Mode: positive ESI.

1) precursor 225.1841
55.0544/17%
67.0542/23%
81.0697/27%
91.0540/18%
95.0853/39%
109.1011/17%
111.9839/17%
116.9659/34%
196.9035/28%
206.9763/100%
Best ion formula, uncertain: C14H25O2+. Retention time: 400 s.

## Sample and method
Species: Mus musculus
Instrument: Q Exactive
Stomach position: right
Method: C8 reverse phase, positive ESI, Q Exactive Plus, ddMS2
Health: uninfected
Time: 12 days
Material: stomach tissue
Project: Mice GIMap Stomach Positive
Repository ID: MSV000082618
